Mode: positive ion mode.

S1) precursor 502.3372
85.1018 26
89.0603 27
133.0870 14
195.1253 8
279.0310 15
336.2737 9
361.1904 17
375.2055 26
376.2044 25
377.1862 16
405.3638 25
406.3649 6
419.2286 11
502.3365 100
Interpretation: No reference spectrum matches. No formula scored well. By mass alone: 89.0603 C4H9O2+, 85.1018 C6H13+. It comes off at 6.3 min.

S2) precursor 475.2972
251.0219 5
251.0465 90 C12H12O4P+
252.0498 13
307.1088 77 C16H20O4P+
308.1125 16
363.1714 100 C20H28O4P+
364.1751 27
377.1775 7
391.1931 22
392.1987 5
405.2080 6
419.2333 14 C24H36O4P+
420.2374 5
Interpretation: Ion C28H44O4P+, likely [M+H]+ of C28H43O4P; structure open. It comes off at 6.3 min.
Chance of each structure for C28H43O4P [M+H]+: bis(2,4-ditert-butylphenyl) hydrogen phosphate, CC(C)(C)c1ccc(OP(=O)(O)Oc2ccc(C(C)(C)C)cc2C(C)(C)C)c(C(C)(C)C)c1: 0.30; bis(2,6-ditert-butylphenyl) hydrogen phosphate, CC(C)(C)c1cccc(C(C)(C)C)c1OP(=O)(O)Oc1c(C(C)(C)C)cccc1C(C)(C)C: 0.07; CC(C)(C)CC(C)(C)c1ccc(OP(=O)(O)Oc2ccc(C(C)(C)CC(C)(C)C)cc2)cc1: 0.04; bis(3,5-ditert-butylphenyl) hydrogen phosphate, CC(C)(C)c1cc(OP(=O)(O)Oc2cc(C(C)(C)C)cc(C(C)(C)C)c2)cc(C(C)(C)C)c1: 0.03; not listed: 0.56

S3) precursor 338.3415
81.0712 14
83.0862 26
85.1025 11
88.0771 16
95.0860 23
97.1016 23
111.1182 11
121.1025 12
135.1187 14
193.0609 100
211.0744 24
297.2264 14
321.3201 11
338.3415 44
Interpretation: Ion formula C22H44NO+; adduct and structure open. A better scan would help confirm this. It comes off at 6.3 min.

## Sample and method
Listed for the study as a whole: Homo sapiens, environmental samples
Acquired on: Orbitrap (Q-Exactive)
Preparation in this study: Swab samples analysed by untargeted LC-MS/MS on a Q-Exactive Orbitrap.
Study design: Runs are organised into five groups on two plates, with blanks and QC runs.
This injection: material: swab
